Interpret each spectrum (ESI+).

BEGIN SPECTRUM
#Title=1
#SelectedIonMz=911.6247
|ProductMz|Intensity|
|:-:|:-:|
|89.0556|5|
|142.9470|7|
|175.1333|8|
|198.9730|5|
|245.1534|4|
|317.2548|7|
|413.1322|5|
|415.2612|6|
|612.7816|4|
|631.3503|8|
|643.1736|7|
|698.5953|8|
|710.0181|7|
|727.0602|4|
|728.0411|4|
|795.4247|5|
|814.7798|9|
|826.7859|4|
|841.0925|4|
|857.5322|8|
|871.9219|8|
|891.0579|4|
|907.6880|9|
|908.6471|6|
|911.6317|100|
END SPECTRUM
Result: Composition C45H92NaO16+; not identified further. This ion alone may not settle the call. Eluted at 6.3 min.

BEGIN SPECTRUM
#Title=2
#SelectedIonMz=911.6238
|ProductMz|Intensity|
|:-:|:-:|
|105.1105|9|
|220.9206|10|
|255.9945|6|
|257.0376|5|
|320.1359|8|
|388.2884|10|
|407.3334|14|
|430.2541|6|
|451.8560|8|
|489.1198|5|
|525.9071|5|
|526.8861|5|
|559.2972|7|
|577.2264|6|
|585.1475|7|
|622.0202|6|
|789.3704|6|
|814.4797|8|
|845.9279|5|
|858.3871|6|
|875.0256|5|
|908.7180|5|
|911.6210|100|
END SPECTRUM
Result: Tentative composition C45H92NaO16+. This ion alone may not settle the call. Eluted at 6.4 min.

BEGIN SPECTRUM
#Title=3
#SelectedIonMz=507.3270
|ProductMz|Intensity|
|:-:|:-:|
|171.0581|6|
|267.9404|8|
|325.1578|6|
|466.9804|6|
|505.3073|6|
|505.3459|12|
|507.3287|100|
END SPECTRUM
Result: Tentative composition C27H48NaO7+. A better scan would help confirm this. Eluted at 6.4 min.

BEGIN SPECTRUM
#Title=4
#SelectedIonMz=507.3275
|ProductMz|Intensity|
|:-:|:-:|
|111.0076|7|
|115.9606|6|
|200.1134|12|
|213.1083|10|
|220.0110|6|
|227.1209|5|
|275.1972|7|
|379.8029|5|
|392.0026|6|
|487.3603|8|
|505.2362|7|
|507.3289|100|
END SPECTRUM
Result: Composition C27H48NaO7+; not identified further. A better scan would help confirm this. Eluted at 6.4 min.

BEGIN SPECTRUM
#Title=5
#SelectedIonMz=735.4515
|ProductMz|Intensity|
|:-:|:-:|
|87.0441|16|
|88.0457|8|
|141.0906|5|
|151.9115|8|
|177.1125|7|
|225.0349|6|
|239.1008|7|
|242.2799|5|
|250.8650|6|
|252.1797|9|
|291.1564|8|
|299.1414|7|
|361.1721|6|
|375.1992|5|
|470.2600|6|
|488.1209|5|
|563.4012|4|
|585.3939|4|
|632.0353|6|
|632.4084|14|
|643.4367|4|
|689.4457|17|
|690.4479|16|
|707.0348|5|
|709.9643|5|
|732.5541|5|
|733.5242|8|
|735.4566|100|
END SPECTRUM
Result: Mass differences fit CH2O2 to 689.4457. By mass alone: 87.0441 C4H7O2+. No confident formula. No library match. Eluted at 6.5 min.

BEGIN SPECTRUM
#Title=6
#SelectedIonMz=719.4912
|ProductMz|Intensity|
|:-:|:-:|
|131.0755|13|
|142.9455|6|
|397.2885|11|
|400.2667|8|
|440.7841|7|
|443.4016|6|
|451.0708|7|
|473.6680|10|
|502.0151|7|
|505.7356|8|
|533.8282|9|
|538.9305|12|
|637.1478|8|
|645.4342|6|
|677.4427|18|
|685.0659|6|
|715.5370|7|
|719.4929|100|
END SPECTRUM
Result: Tentative composition C36H72NaO12+. This ion alone may not settle the call. Eluted at 6.5 min.

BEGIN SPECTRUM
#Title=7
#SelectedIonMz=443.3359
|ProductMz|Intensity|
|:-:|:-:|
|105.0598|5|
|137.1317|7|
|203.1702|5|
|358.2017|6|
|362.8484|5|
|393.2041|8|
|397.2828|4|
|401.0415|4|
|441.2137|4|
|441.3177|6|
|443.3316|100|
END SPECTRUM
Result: Tentative composition C23H48NaO6+. This ion alone may not settle the call. Eluted at 6.6 min.

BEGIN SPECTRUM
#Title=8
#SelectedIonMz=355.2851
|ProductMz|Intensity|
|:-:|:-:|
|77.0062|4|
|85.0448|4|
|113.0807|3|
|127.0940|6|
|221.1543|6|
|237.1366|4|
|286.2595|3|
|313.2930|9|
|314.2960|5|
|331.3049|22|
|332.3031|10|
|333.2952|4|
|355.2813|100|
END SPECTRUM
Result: Composition C21H39O4+; not identified further. A better scan would help confirm this. Eluted at 6.7 min.

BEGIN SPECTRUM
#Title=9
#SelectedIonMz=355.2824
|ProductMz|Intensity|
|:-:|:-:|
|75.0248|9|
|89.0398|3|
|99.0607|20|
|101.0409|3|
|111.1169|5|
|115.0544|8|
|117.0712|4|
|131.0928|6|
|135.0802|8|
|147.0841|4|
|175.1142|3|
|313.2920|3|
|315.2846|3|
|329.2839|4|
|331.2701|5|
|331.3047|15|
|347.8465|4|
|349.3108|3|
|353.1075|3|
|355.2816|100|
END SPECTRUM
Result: Tentative composition C21H39O4+. A better scan would help confirm this. Eluted at 6.8 min.

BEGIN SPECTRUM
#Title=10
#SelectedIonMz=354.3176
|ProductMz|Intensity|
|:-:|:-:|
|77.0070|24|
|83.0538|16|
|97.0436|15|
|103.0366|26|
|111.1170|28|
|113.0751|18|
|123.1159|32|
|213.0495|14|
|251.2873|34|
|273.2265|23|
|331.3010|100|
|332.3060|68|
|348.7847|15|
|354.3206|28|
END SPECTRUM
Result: By mass alone: 123.1159 C9H15+, 111.1170 C8H15+. No confident formula. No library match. Eluted at 6.8 min.

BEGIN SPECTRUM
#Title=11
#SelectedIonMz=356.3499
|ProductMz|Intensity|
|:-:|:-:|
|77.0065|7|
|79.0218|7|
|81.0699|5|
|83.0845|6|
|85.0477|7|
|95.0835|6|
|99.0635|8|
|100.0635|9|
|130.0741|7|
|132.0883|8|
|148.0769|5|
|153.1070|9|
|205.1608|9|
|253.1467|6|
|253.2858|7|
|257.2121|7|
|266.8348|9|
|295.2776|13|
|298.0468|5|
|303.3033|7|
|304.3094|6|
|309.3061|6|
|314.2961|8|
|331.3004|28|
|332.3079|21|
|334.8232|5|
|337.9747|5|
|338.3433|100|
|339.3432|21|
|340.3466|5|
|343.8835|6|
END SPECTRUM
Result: Composition C22H46NO2+; not identified further. A better scan would help confirm this. Eluted at 7.1 min.

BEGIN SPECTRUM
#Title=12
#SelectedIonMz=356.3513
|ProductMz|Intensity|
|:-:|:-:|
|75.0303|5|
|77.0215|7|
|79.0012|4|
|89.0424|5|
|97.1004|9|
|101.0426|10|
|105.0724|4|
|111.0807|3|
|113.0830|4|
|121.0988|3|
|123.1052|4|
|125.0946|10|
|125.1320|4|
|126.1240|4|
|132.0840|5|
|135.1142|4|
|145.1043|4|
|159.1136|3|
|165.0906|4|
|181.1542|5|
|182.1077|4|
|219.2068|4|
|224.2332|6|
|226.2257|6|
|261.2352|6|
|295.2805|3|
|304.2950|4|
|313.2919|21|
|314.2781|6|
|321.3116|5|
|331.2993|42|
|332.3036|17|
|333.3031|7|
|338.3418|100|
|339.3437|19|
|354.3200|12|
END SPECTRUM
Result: Likely formula C22H45NO2 ([M+H]+, ion C22H46NO2+). Eluted at 7.1 min.

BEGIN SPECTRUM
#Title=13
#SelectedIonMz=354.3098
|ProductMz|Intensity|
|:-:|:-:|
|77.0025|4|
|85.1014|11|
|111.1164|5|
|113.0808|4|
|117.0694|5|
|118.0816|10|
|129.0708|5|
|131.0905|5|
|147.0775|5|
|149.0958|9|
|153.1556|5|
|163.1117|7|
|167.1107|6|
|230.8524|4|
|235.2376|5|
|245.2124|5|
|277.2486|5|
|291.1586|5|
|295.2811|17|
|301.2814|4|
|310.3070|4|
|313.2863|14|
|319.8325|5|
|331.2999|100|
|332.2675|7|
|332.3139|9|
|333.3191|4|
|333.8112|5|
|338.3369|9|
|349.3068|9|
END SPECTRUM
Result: By mass alone: 111.1164 C8H15+, 85.1014 C6H13+. No confident formula. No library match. Eluted at 7.2 min.

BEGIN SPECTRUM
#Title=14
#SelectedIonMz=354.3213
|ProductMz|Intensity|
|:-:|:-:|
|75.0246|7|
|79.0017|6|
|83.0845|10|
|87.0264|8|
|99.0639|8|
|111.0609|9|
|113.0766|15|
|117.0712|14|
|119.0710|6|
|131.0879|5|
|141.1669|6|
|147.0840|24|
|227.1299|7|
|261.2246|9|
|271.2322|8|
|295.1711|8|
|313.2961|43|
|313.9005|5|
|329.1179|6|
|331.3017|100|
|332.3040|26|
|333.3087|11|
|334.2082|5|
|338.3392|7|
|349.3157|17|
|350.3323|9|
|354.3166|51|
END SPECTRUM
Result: By mass alone: 119.0710 C5H11O3+, 83.0845 C6H11+. No confident formula. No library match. Eluted at 7.5 min.

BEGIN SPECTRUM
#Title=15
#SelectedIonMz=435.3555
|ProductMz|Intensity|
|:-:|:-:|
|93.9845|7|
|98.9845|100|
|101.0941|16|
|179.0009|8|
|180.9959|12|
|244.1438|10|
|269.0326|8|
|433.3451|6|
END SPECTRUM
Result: Tentatively 2-amino-6-(octadecanoylamino)hexanoic acid, CCCCCCCCCCCCCCCCCC(=O)NCCCCC(N)C(=O)O or a related isomer (C24H48N2O3, [M+Na]+). Confidence 0.64. Eluted at 7.5 min.
Candidates for C24H48N2O3 [M+Na]+, with the chance of each: 2-amino-6-(octadecanoylamino)hexanoic acid, CCCCCCCCCCCCCCCCCC(=O)NCCCCC(N)C(=O)O 64%; not listed 36%

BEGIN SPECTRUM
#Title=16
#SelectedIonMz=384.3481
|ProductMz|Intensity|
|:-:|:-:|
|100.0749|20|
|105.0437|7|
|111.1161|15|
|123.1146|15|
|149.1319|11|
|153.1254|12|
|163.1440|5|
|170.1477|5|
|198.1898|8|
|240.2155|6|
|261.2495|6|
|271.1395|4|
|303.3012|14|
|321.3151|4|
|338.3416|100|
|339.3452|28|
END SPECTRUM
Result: Tentative composition C23H46NO3+. Confidence 0.51. Eluted at 7.7 min.
Annotated peaks: 100.0749: C5H10NO+; 111.1161: C8H15+; 149.1319: C11H17+; 321.3151: C22H41O+ (CH5NO2 lost); 338.3416: C22H44NO+ (CH2O2 lost)

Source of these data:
Instrument: maXis
Study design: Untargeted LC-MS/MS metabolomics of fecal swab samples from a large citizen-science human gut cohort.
Run type: blank
Data set: AmericanGut3K dataset
